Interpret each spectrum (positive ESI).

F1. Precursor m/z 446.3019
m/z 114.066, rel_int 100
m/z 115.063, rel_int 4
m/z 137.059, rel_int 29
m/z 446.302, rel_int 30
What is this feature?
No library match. Formula candidates: C25H40N3O4+, score 0.16. By mass alone: 114.066 C4H8N3O+. Eluted at 6.3 min.

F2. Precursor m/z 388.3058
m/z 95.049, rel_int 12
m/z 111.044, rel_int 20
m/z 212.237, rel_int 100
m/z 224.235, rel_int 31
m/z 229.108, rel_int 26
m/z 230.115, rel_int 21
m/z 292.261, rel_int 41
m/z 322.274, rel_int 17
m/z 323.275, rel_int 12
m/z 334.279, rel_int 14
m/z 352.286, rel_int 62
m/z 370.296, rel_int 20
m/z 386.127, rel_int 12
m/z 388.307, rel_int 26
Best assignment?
Ion C21H42NO5+, likely [M+H]+ of C21H41NO5; structure open. Eluted at 6.0 min.

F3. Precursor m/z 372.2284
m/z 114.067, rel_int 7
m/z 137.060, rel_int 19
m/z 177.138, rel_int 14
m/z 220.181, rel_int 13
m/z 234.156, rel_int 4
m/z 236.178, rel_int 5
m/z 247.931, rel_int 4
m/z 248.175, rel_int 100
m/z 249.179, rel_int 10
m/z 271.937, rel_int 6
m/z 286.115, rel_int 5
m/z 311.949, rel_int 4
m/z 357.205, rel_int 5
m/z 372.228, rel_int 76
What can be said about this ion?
Ion C21H30N3O3+, likely [M+H]+ of C21H29N3O3; structure open. A better scan would help confirm this. Eluted at 5.1 min.
Peaks:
  372.228 = C21H30N3O3+ precursor
  248.175 = C14H22N3O+
  220.181 = C13H22N3+
  177.138 = C11H17N2+
  137.060 = C8H9O2+

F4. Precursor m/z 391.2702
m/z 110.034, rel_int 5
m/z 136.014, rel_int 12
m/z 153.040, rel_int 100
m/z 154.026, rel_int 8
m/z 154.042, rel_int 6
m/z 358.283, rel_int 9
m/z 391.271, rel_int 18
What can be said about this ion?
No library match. Formula candidates: C21H35N4O3+, score 0.47. By mass alone: 110.034 C4H4N3O+. Eluted at 7.4 min.

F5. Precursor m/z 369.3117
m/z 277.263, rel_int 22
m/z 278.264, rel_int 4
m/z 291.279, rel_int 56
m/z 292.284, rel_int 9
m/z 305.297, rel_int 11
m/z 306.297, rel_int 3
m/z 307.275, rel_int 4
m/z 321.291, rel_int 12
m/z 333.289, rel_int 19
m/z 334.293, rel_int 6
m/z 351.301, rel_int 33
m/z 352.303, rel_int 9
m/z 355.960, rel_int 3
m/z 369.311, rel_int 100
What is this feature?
Ion C21H41N2O3+, likely [M+H]+ of C21H40N2O3; structure open. Eluted at 6.3 min.
Peaks:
  369.311 = C21H41N2O3+ precursor
  333.289 = C21H37N2O+
  291.279 = C19H35N2+
  277.263 = C18H33N2+

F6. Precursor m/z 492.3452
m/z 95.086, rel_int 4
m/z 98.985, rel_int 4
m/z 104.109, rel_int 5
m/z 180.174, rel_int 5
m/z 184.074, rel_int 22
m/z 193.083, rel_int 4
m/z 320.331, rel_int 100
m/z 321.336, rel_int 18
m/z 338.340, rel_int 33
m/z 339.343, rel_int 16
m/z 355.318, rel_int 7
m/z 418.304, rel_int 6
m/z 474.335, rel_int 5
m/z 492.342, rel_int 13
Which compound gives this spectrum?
Likely the lipid LPE O-20:2 (C25H50NO6P, [M+H]+). Eluted at 7.9 min.
Peaks:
  492.342 = C25H51NO6P+ precursor
  474.335 = C25H49NO5P+
  338.340 = C22H44NO+
  320.331 = C22H42N+
  184.074 = C5H15NO4P+
  180.174 = C12H22N+
  98.985 = H4O4P+

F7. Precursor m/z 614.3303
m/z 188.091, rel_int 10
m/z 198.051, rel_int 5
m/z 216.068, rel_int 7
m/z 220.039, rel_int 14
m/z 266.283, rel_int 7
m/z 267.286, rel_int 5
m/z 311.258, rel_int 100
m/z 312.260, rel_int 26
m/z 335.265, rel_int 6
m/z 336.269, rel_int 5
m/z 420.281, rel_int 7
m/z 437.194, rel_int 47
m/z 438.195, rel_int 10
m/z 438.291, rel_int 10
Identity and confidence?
Best ion formula, uncertain: C27H53NO12P+. Eluted at 6.4 min.
Ranked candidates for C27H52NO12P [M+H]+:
  CCCCCCC=CCCCCCCCC(=O)OC(CO)COP(=O)(O)OCCNCC1(O)OCC(O)C(O)C1O (in silico) (0.09)
  CCCCCCC=CCCCCCCCC(=O)OCC(O)COP(=O)(O)OCCNCC1(O)OCC(O)C(O)C1O (in silico) (0.05)
  none of these (0.86)
Peaks:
  437.194 = C19H34O9P+
  336.269 = C24H34N+
  311.258 = C19H35O3+
  266.283 = C18H36N+
  188.091 = C8H14NO4+

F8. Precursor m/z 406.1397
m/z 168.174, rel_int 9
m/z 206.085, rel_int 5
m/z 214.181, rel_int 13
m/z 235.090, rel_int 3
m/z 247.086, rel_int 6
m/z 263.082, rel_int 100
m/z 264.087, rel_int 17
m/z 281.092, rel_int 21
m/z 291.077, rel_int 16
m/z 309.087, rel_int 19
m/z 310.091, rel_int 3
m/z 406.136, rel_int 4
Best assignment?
Ion C22H20N3O5+, likely [M+H]+ of C22H19N3O5; structure open. Eluted at 5.1 min.

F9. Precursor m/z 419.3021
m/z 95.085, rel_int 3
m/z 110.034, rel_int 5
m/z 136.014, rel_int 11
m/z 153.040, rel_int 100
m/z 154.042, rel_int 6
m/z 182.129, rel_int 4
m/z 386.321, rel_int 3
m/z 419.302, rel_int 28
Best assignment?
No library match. Formula candidates: C23H39N4O3+, score 0.39. Eluted at 8.1 min.

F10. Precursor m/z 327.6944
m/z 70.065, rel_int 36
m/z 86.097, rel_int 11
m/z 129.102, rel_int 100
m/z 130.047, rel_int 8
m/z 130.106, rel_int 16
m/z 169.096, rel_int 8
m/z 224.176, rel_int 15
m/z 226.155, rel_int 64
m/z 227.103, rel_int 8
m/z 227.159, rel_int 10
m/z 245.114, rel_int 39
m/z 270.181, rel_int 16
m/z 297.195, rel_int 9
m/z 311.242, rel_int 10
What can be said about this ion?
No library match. No formula scored well. By mass alone: 70.065 C4H8N+. Eluted at 3.2 min.

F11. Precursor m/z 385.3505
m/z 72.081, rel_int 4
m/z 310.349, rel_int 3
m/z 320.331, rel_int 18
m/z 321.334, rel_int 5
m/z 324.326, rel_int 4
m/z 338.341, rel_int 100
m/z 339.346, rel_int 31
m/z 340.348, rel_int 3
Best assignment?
Ion C23H46NO3+, likely [M+H]+ of C23H45NO3; structure open. The selected precursor is its M+1 isotope peak. Eluted at 7.9 min.

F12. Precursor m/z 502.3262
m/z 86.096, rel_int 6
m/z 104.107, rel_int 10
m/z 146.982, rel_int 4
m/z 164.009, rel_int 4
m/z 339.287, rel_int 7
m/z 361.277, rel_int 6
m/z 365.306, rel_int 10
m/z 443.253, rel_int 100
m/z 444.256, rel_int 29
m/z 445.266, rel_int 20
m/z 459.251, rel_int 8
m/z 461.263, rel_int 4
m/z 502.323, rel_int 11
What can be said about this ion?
Ion C24H50NNaO6P+, likely [M+Na]+ of C24H50NO6P; structure open. Likely class: Glycerophospholipids. Eluted at 7.3 min.
Peaks:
  502.323 = C24H50NNaO6P+ precursor
  443.253 = C21H41NaO6P+
  365.306 = C23H41O3+
  339.287 = C19H40NaO3+
  104.107 = C5H14NO+
  86.096 = C5H12N+

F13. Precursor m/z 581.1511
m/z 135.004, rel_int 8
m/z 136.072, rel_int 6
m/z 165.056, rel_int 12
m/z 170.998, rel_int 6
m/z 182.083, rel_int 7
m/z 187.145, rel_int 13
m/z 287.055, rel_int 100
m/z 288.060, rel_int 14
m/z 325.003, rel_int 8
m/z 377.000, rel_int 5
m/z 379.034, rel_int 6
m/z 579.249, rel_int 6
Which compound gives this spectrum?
Tentatively Cyanidine-3-O-sambubioside, OCC1OC(Oc2cc3c(O)cc(O)cc3[o+]c2-c2ccc(O)c(O)c2)C(OC2OCC(O)C(O)C2O)C(O)C1O or a related isomer (C26H29O15, [M]+). Eluted at 3.9 min.
Ranked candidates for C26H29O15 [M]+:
  Cyanidine-3-O-sambubioside, OCC1OC(Oc2cc3c(O)cc(O)cc3[o+]c2-c2ccc(O)c(O)c2)C(OC2OCC(O)C(O)C2O)C(O)C1O (0.44)
  none of these (0.56)
Peaks:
  325.003 = C9H9O13+
  287.055 = C15H11O6+

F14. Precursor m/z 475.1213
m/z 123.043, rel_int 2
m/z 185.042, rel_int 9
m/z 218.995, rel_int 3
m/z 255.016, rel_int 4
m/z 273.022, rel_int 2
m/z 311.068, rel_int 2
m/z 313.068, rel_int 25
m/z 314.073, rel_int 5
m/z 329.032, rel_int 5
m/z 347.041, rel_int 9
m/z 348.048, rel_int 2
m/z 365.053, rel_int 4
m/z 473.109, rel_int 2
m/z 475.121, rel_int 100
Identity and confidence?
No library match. No formula scored well. Losses from the precursor: C6H10O5 to 313.068. Eluted at 4.0 min.

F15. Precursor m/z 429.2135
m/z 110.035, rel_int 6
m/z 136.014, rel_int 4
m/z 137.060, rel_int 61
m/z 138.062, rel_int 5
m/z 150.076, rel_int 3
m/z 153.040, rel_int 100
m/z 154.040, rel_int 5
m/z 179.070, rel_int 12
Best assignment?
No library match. Formula candidates: C22H29N4O5+, score 0.78. Top candidate: [M+H]+ of C22H28N4O5. Assuming C22H29N4O5+: fragments: 179.070 C10H11O3+, 153.040 C5H5N4O2+, 137.060 C8H9O2+, 110.035 C4H4N3O+. Eluted at 5.2 min.

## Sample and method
Source given for the study: food metagenome
Mass spectrometer: maXis
Preparation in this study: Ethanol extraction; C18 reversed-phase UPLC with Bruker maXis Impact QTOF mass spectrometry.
This injection: method: C18 RP-UPLC, Bruker maXis Impact QTOF; extract: ethanol; material: food
Project: ONR - Human Diet - QTOF
Keywords: food
MassIVE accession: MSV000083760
